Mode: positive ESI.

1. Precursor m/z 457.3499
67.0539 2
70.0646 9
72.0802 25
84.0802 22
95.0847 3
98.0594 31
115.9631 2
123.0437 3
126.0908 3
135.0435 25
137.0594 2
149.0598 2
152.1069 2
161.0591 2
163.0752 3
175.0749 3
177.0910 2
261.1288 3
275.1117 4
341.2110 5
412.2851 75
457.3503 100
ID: Low-mass fragments fit 84.0802 C5H10N+, 72.0802 C4H10N+, 70.0646 C4H8N+. Commonly read as 84.0802 (lysine or pipecolate immonium), though other structures fit. RT 15.1 min.

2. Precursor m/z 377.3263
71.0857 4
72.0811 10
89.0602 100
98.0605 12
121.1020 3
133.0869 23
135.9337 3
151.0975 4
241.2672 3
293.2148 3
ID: Tentative composition C21H45O5+. This ion alone may not settle the call. RT 15.1 min.
Peaks: 71.0857 C5H11+

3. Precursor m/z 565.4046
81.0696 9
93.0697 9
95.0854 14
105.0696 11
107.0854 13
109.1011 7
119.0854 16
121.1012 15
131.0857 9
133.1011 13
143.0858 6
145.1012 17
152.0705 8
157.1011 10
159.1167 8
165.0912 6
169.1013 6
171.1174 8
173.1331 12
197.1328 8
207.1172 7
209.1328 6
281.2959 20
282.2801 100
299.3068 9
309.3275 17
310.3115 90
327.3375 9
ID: Tentative composition C40H53O2+. A better scan would help confirm this. Some main peaks are unassigned, so the spectrum may be mixed. RT 14.9 min.

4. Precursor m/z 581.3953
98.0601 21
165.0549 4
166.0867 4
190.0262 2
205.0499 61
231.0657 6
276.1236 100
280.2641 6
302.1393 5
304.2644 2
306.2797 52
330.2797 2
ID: Tentative composition C35H53N2O5+. RT 15.0 min.
Peaks: 98.0601 C5H8NO+; 165.0549 C9H9O3+; 166.0867 C9H12NO2+; 205.0499 C11H9O4+; 231.0657 C13H11O4+; 276.1236 C15H18NO4+; 280.2641 C18H34NO+; 302.1393 C17H20NO4+; 306.2797 C20H36NO+

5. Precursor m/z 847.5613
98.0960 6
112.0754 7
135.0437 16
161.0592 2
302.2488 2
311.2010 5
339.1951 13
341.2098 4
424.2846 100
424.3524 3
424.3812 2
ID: Tentative composition C54H75N2O6+. This ion alone may not settle the call. RT 15.0 min.
Peaks: 98.0960 C6H12N+; 112.0754 C6H10NO+; 135.0437 C8H7O2+; 311.2010 C21H27O2+; 339.1951 C22H27O3+; 341.2098 C22H29O3+; 424.2846 C27H38NO3+

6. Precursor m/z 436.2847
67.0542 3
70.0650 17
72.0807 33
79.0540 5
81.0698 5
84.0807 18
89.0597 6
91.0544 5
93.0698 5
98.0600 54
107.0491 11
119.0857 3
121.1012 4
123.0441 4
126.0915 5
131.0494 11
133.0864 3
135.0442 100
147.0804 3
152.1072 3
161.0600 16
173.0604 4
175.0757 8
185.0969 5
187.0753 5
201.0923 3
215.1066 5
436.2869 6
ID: Ion C28H38NO3+, likely [M+H]+ of C28H37NO3; structure open. RT 15.0 min.
Peaks: 70.0650 C4H8N+; 72.0807 C4H10N+; 79.0540 C6H7+; 81.0698 C6H9+; 84.0807 C5H10N+; 91.0544 C7H7+; 93.0698 C7H9+; 98.0600 C5H8NO+; 107.0491 C7H7O+; 126.0915 C7H12NO+; 131.0494 C9H7O+; 135.0442 C8H7O2+; 161.0600 C10H9O2+; 173.0604 C11H9O2+; 175.0757 C11H11O2+; 185.0969 C13H13O+; 187.0753 C12H11O2+; 215.1066 C14H15O2+; 436.2869 C28H38NO3+ (precursor)

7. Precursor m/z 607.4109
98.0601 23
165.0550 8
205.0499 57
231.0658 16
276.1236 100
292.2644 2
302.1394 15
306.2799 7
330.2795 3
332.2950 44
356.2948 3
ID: Tentative composition C37H55N2O5+. RT 15.0 min.
Peaks: 98.0601 C5H8NO+; 165.0550 C9H9O3+; 205.0499 C11H9O4+; 231.0658 C13H11O4+; 276.1236 C15H18NO4+; 302.1394 C17H20NO4+; 306.2799 C20H36NO+; 332.2950 C22H38NO+

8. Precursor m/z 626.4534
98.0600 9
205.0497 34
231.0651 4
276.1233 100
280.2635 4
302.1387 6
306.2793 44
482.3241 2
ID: Low-mass fragments fit 98.0600 C5H8NO+. Formula candidates: C37H60N3O5+ (94% of fragment height). RT 15.0 min.

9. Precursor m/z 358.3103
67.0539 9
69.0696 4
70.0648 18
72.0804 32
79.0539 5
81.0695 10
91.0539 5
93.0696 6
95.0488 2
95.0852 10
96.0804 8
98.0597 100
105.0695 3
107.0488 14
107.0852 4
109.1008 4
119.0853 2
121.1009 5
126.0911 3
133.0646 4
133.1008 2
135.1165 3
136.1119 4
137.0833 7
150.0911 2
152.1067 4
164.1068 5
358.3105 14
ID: Probably FA 20:4 amide of pyrrolidine, C24H39NO, as [M+H]+. RT 14.9 min.
Peaks: 67.0539 C5H7+; 69.0696 C5H9+; 70.0648 C4H8N+; 72.0804 C4H10N+; 79.0539 C6H7+; 81.0695 C6H9+; 91.0539 C7H7+; 93.0696 C7H9+; 95.0852 C7H11+; 96.0804 C6H10N+; 98.0597 C5H8NO+; 107.0488 C7H7O+; 121.1009 C9H13+; 133.0646 C9H9O+; 164.1068 C10H14NO+ (C14H26 lost); 358.3105 C24H40NO+ (precursor)

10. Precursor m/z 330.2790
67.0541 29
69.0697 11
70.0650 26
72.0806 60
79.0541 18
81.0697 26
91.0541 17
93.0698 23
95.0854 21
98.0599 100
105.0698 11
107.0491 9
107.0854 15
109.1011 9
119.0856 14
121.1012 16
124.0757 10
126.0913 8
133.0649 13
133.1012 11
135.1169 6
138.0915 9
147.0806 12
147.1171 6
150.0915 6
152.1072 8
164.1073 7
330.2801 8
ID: A weak lead: FA 18:4 amide of pyrrolidine, C22H35NO, [M+H]+. RT 15.1 min.
Peaks: 67.0541 C5H7+; 69.0697 C5H9+; 70.0650 C4H8N+; 72.0806 C4H10N+; 79.0541 C6H7+; 81.0697 C6H9+; 91.0541 C7H7+; 93.0698 C7H9+; 95.0854 C7H11+; 98.0599 C5H8NO+; 105.0698 C8H9+; 107.0491 C7H7O+; 107.0854 C8H11+; 109.1011 C8H13+; 119.0856 C9H11+; 121.1012 C9H13+; 124.0757 C7H10NO+; 126.0913 C7H12NO+; 133.0649 C9H9O+ (C13H27N lost); 133.1012 C10H13+ (C12H23NO lost); 135.1169 C10H15+ (C12H21NO lost); 138.0915 C8H12NO+ (C14H24 lost); 147.0806 C10H11O+ (C12H25N lost); 147.1171 C11H15+ (C11H21NO lost); 150.0915 C9H12NO+ (C13H24 lost); 152.1072 C9H14NO+ (C13H22 lost); 164.1073 C10H14NO+ (C12H22 lost); 330.2801 C22H36NO+ (precursor)

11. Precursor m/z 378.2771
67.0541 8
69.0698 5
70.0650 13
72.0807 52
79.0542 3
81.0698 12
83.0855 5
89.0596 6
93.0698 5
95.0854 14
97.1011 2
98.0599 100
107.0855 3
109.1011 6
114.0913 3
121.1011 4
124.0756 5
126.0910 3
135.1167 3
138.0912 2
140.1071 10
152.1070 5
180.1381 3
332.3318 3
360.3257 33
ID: A weak lead: FA 20:5 amide of pyrrolidine, C24H37NO, [M+Na]+. This ion alone may not settle the call. RT 15.1 min.
Peaks: 67.0541 C5H7+; 69.0698 C5H9+; 70.0650 C4H8N+; 72.0807 C4H10N+; 81.0698 C6H9+; 83.0855 C6H11+; 93.0698 C7H9+; 95.0854 C7H11+; 98.0599 C5H8NO+; 109.1011 C8H13+; 124.0756 C7H10NO+; 140.1071 C8H14NO+; 152.1070 C9H14NO+

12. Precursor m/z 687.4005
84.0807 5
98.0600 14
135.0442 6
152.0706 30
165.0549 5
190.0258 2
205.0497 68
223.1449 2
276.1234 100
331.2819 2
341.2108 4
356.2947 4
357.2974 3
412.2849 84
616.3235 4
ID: Low-mass fragments fit 152.0706 C8H10NO2+, 98.0600 C5H8NO+, 84.0807 C5H10N+. RT 15.1 min.

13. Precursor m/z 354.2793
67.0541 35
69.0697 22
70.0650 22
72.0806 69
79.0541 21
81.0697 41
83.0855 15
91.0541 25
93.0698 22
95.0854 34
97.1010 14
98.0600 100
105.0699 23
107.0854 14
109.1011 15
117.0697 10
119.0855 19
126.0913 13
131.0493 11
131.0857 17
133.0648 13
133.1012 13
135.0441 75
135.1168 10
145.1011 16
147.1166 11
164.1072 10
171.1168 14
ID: Low-mass fragments fit 171.1168 C13H15+, 164.1072 C10H14NO+, 147.1166 C11H15+, 145.1011 C11H13+, 135.1168 C10H15+, 133.1012 C10H13+, 131.0857 C10H11+, 126.0913 C7H12NO+, 119.0855 C9H11+, 117.0697 C9H9+, 109.1011 C8H13+, 107.0854 C8H11+, 105.0699 C8H9+, 98.0600 C5H8NO+, 97.1010 C7H13+, 95.0854 C7H11+, 93.0698 C7H9+, 91.0541 C7H7+, 83.0855 C6H11+, 81.0697 C6H9+, 79.0541 C6H7+, 72.0806 C4H10N+, 70.0650 C4H8N+, 69.0697 C5H9+, 67.0541 C5H7+. Commonly read as 91.0541 (benzyl or tropylium), 70.0650 (proline immonium), though other structures fit. RT 14.9 min.

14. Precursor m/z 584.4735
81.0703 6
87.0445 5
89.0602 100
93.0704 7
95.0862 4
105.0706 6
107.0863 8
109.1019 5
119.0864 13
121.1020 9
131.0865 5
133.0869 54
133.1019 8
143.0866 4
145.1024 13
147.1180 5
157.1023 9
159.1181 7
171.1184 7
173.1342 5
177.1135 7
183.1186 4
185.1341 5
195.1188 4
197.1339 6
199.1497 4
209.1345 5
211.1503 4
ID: Tentatively CCCCCCCCCCCCCCOCCOCCOCCOCCOCCOCCOCCOCCO or a related isomer (C30H62O9, [M+NH4]+). Likely class: Organooxygen compounds. A better scan would help confirm this. RT 15.0 min.
Candidates for C30H62O9 [M+NH4]+, with the chance of each: 0.55 CCCCCCCCCCCCCCOCCOCCOCCOCCOCCOCCOCCOCCO; 0.45 none of these
Peaks: 81.0703 C6H9+; 87.0445 C4H7O2+; 89.0602 C4H9O2+; 93.0704 C7H9+; 95.0862 C7H11+; 105.0706 C8H9+; 107.0863 C8H11+; 109.1019 C8H13+; 119.0864 C9H11+; 121.1020 C9H13+; 133.1019 C10H13+

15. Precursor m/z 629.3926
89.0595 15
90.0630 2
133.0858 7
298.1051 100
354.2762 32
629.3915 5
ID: Low-mass fragments fit 133.0858 C6H13O3+, 89.0595 C4H9O2+. Commonly read as 89.0595 (polyethylene glycol unit), though other structures fit. RT 15.1 min.

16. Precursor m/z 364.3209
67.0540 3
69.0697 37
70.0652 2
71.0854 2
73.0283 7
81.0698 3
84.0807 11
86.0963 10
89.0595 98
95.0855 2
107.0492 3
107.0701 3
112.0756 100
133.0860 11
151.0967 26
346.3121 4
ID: A weak lead: FA 18:2;O amide of piperidine, C23H41NO2, [M+H]+. RT 15.1 min.
Peaks: 69.0697 C5H9+; 73.0283 C3H5O2+; 84.0807 C5H10N+; 86.0963 C5H12N+; 112.0756 C6H10NO+

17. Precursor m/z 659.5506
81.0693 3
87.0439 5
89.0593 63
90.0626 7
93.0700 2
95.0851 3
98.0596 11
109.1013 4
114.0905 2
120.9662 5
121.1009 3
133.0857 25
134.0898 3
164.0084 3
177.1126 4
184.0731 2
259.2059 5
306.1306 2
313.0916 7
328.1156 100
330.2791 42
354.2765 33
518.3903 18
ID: Tentative composition C44H71N2O2+. This ion alone may not settle the call. RT 15.1 min.

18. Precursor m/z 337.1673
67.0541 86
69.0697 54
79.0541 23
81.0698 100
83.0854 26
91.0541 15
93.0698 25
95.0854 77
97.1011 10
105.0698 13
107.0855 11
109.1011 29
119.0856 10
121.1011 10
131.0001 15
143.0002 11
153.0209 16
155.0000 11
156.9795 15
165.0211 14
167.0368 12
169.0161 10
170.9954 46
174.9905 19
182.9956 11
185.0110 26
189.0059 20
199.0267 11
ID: Low-mass fragments fit 121.1011 C9H13+, 119.0856 C9H11+, 109.1011 C8H13+, 107.0855 C8H11+, 105.0698 C8H9+, 97.1011 C7H13+, 95.0854 C7H11+, 93.0698 C7H9+, 91.0541 C7H7+, 83.0854 C6H11+, 81.0698 C6H9+, 79.0541 C6H7+, 69.0697 C5H9+, 67.0541 C5H7+. Commonly read as 91.0541 (benzyl or tropylium), though other structures fit. Formula candidates: C18H26ClN2O2+ (92% of fragment height). RT 15.0 min.

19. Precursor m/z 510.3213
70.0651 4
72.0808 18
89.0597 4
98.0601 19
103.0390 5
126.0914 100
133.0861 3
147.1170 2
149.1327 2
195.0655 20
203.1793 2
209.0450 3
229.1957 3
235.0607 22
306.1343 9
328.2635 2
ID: Formula candidates: C31H44NO5+ (100% of fragment height); C24H49NO8P+ (94% of fragment height). If C31H44NO5+: assigned ions: 306.1343 C16H20NO5+, 235.0607 C12H11O5+, 195.0655 C10H11O4+, 126.0914 C7H12NO+, 103.0390 C4H7O3+, 98.0601 C5H8NO+, 72.0808 C4H10N+. RT 15.0 min.

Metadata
Organism: Piper
MS platform: Orbitrap ID-X
Preparation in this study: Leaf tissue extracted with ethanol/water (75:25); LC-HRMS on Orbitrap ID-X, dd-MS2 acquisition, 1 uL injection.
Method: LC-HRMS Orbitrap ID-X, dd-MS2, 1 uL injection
Material: leaf
Extract: ethanol/water 75:25
Dataset: Piper Plants LC-HRMS Screening
